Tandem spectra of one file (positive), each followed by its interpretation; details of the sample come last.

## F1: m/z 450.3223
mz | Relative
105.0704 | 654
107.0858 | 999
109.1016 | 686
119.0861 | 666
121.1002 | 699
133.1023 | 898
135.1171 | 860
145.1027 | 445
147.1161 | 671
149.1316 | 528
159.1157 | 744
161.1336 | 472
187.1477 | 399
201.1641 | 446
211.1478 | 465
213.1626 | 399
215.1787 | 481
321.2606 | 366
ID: Tentatively glycodeoxycholic acid, CC(CCC(=O)NCC(=O)O)C1CCC2C3CCC4CC(O)CCC4(C)C3CC(O)C12C or a related isomer (C26H43NO5, [M+H]+). Likely class: Steroids and steroid derivatives. Confidence 0.69. RT 2031 s.
Possible structures for C26H43NO5 [M+H]+ (probability): 17% glycodeoxycholic acid, CC(CCC(=O)NCC(=O)O)C1CCC2C3CCC4CC(O)CCC4(C)C3CC(O)C12C; 83% none of these
Fragment ions: 105.0704: C8H9+; 107.0858: C8H11+; 109.1016: C8H13+; 119.0861: C9H11+; 135.1171: C10H15+; 147.1161: C11H15+; 149.1316: C11H17+; 187.1477: C14H19+; 201.1641: C15H21+; 211.1478: C16H19+; 215.1787: C16H23+

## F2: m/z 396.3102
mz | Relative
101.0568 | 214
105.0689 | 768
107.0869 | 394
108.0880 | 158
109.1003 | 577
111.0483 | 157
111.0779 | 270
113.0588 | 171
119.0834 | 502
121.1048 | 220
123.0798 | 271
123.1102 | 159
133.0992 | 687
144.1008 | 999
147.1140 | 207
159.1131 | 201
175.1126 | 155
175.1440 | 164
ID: The ion is C23H42NO4+. This scan alone may not settle the call. Some main peaks are unassigned, so the spectrum may be mixed. RT 2035 s.

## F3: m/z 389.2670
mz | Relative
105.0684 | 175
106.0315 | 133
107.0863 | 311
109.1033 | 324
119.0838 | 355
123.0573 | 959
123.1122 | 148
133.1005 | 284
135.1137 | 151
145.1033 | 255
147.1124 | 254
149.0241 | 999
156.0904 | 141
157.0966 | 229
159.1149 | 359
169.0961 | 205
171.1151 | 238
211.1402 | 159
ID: No formula scored well. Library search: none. RT 2011 s.

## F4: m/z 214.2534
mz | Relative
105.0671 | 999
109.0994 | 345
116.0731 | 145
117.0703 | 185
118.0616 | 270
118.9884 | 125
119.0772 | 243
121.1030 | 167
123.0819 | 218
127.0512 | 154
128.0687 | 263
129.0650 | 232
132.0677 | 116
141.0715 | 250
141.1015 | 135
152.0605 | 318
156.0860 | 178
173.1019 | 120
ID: Ion formula probably C14H32N+. This scan alone may not settle the call. Some main peaks are unassigned, so the spectrum may be mixed. RT 2022 s.

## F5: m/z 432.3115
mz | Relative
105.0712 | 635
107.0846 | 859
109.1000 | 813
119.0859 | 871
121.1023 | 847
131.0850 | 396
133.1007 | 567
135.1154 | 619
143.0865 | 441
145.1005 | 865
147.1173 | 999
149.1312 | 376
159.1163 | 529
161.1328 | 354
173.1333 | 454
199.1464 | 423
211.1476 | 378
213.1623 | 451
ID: Tentatively Glycoursodeoxycholic acid, CC(CCC(=O)NCC(=O)O)C1CCC2C3C(O)CC4CC(O)CCC4(C)C3CCC12C or a related isomer (C26H43NO5, [M+H-H2O]+). Confidence 0.61. RT 2033 s.
Possible structures for C26H43NO5 [M+H-H2O]+ (probability): 8% glycodeoxycholic acid, CC(CCC(=O)NCC(=O)O)C1CCC2C3CCC4CC(O)CCC4(C)C3CC(O)C12C; 4% Glycoursodeoxycholic acid, CC(CCC(=O)NCC(=O)O)C1CCC2C3C(O)CC4CC(O)CCC4(C)C3CCC12C; 3% Glycohyodeoxycholic acid, CC(CCC(=O)NCC(=O)O)C1CCC2C3CC(O)C4CC(O)CCC4(C)C3CCC12C; 85% none of these
Fragment ions: 107.0846: C8H11+; 119.0859: C9H11+; 131.0850: C10H11+; 133.1007: C10H13+; 143.0865: C11H11+; 145.1005: C11H13+; 147.1173: C11H15+; 159.1163: C12H15+; 161.1328: C12H17+; 173.1333: C13H17+; 211.1476: C16H19+

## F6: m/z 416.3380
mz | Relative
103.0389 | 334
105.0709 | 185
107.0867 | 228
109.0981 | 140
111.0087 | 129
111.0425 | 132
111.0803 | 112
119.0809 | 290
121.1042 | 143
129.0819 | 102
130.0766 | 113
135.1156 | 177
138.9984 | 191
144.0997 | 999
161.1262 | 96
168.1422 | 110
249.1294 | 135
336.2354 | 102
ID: By mass alone: 111.0803 C7H11O+, 103.0389 C4H7O3+. No formula scored well. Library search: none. RT 2042 s.

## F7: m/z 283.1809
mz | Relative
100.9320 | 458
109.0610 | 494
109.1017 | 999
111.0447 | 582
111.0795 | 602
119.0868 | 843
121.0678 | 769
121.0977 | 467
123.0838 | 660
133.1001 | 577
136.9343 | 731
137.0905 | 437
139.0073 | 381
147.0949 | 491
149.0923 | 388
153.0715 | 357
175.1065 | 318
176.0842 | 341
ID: By mass alone: 149.0923 C5H13N2O3+, 121.0977 C4H13N2O2+. No formula scored well. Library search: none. RT 1974 s.

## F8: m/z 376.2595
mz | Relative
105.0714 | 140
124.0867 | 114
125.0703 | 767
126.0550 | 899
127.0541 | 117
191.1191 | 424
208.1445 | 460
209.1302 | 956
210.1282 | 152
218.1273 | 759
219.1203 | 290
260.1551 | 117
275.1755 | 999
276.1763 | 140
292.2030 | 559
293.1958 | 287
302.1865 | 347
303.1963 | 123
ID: [M+H]+ of C21H33N3O3; best candidate, uncertain: CC(C)(C)C(=O)Nc1cc(NC(=O)C(C)(C)C)cc(NC(=O)C(C)(C)C)c1. Likely class: Benzene and substituted derivatives. Confidence 0.64. RT 2020 s.
Possible structures for C21H33N3O3 [M+H]+ (probability): 64% CC(C)(C)C(=O)Nc1cc(NC(=O)C(C)(C)C)cc(NC(=O)C(C)(C)C)c1; 36% none of these
Fragment ions: 124.0867: C6H10N3+; 125.0703: C6H9N2O+; 126.0550: C6H8NO2+; 127.0541: C10H7+; 208.1445: C11H18N3O+; 275.1755: C16H23N2O2+; 292.2030: C16H26N3O2+ (C5H8O lost); 302.1865: C17H24N3O2+ (C4H10O lost); 303.1963: C19H27O3+ (C2H7N3 lost)

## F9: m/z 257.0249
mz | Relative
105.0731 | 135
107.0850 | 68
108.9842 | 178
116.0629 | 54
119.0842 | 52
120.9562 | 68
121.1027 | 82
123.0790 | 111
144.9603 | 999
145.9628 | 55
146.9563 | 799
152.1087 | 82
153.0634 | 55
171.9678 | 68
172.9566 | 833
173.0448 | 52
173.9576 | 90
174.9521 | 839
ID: Likely inorganic or metal-containing ion. Confidence 0.80. RT 1978 s.

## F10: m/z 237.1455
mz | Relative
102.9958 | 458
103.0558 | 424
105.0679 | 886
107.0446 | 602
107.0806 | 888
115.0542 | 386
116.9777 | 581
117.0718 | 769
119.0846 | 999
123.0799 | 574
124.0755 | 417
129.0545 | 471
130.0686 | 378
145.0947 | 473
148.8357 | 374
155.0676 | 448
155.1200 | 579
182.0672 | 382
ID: By mass alone: 129.0545 C6H9O3+. No formula scored well. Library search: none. RT 1977 s.

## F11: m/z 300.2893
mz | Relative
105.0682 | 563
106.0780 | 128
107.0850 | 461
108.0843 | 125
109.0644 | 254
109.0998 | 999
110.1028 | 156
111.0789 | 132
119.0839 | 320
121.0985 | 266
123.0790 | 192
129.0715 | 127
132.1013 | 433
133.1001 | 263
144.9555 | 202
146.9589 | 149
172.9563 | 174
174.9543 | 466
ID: Ion formula probably C18H38NO2+. This scan alone may not settle the call. Some main peaks are unassigned, so the spectrum may be mixed. RT 2043 s.

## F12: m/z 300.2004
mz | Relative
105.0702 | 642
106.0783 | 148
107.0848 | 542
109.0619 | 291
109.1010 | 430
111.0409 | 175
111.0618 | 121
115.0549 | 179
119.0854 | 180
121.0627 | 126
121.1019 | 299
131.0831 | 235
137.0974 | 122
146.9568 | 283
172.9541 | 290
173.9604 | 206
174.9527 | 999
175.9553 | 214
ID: By mass alone: 109.1010 C8H13+. No formula scored well. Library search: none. RT 2009 s.

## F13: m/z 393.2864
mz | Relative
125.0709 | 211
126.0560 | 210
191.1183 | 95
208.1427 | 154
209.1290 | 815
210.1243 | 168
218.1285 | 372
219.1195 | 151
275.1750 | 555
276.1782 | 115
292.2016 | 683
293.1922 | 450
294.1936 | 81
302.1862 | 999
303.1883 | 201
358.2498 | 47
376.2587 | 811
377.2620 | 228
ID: Ion formula probably C21H37N4O3+. Confidence 0.81. RT 2017 s.
Fragment ions: 125.0709: C6H9N2O+; 126.0560: C6H8NO2+; 191.1183: C11H15N2O+; 209.1290: C11H17N2O2+; 210.1243: C10H16N3O2+; 218.1285: C12H16N3O+; 275.1750: C16H23N2O2+; 292.2016: C16H26N3O2+; 358.2498: C21H32N3O2+ (H2O + NH3 lost); 376.2587: C21H34N3O3+ (NH3 lost)

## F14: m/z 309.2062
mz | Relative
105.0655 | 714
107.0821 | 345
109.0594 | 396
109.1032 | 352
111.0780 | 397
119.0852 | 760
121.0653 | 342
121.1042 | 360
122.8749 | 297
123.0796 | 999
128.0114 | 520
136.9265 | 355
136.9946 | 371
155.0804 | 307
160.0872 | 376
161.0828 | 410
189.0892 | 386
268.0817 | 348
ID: Ion formula probably C18H29O4+. Some main peaks are unassigned, so the spectrum may be mixed. RT 1967 s.

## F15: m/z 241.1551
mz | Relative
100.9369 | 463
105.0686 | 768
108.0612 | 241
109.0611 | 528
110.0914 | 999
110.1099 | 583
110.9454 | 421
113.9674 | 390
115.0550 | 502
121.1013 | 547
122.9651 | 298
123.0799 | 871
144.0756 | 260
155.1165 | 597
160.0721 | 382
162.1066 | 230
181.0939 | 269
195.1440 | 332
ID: Ion formula probably C12H21N2O3+. This scan alone may not settle the call. Some main peaks are unassigned, so the spectrum may be mixed. RT 1965 s.

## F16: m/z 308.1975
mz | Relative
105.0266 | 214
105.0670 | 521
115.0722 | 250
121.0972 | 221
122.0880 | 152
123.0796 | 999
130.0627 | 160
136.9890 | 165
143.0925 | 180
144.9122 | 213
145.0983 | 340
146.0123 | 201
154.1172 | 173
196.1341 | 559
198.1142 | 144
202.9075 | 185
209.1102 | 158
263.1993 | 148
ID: By mass alone: 143.0925 C5H11N4O+, 121.0972 C4H13N2O2+. No formula scored well. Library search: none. RT 1970 s.

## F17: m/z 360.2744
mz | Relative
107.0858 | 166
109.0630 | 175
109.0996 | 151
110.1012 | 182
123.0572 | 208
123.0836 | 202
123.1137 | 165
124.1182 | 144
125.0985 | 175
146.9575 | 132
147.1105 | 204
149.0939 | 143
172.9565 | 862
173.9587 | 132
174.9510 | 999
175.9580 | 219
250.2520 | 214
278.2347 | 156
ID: Ion formula probably C19H38NO5+. This spectrum alone may not be enough to confirm it. Some main peaks are unassigned, so the spectrum may be mixed. RT 2005 s.

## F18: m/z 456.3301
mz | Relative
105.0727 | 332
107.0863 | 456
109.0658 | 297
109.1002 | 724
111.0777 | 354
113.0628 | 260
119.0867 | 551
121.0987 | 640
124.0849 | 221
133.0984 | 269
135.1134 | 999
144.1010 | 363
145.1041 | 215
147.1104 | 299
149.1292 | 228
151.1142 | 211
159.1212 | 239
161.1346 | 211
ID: No formula scored well. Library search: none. RT 2016 s.

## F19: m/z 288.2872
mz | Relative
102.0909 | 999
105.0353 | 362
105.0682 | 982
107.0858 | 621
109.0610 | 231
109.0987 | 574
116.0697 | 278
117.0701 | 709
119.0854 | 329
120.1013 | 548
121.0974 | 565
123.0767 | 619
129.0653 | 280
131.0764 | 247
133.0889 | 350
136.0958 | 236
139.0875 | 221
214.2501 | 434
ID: No formula scored well. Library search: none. RT 2014 s.

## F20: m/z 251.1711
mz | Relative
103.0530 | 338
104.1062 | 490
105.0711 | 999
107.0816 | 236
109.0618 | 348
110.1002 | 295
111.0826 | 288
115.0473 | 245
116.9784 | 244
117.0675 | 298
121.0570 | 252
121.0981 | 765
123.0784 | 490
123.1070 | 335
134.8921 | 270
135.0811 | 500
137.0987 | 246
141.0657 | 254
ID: By mass alone: 107.0816 C3H11N2O2+. No formula scored well. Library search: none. RT 1966 s.

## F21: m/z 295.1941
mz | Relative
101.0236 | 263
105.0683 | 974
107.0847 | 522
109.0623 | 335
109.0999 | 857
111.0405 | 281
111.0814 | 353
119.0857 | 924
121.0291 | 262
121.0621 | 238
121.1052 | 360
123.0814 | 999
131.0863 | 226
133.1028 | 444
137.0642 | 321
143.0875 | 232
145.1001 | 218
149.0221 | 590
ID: By mass alone: 119.0857 C9H11+. No formula scored well. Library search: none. RT 2047 s.

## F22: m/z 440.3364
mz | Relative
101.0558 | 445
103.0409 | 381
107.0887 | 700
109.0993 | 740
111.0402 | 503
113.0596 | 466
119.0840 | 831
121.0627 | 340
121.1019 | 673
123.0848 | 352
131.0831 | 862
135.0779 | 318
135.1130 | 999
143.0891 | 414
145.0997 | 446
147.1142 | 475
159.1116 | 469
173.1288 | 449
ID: Ion formula probably C25H46NO5+. This scan alone may not settle the call. Some main peaks are unassigned, so the spectrum may be mixed. RT 2037 s.

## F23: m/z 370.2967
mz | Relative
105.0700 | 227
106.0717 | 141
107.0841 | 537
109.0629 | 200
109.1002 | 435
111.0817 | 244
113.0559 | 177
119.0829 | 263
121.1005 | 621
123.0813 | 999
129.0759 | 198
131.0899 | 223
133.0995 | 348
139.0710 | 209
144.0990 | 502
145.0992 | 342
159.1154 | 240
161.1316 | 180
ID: The ion is C21H40NO4+. This scan alone may not settle the call. RT 2032 s.

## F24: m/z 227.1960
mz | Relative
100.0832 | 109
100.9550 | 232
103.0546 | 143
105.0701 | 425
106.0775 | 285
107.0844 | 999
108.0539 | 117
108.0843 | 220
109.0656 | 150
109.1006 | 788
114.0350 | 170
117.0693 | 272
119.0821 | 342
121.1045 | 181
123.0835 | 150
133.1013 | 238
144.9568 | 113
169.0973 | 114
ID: No formula scored well. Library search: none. RT 2046 s.

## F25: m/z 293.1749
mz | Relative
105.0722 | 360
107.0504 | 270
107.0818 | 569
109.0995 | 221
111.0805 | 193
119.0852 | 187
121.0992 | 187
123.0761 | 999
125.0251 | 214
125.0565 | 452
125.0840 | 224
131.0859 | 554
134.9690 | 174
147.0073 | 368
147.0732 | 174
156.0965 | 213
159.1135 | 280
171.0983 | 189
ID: Ion formula probably C17H25O4+. Some main peaks are unassigned, so the spectrum may be mixed. RT 1968 s.

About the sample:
Listed for the study as a whole: rat, mouse
Instrument: 6530 QTOF/MS
Preparation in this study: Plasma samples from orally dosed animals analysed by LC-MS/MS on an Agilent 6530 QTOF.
Time: 4 h
Material: plasma
Data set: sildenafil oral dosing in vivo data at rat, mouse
Keywords: sildenafil, in vivo, oral dosing, rat, mouse
MassIVE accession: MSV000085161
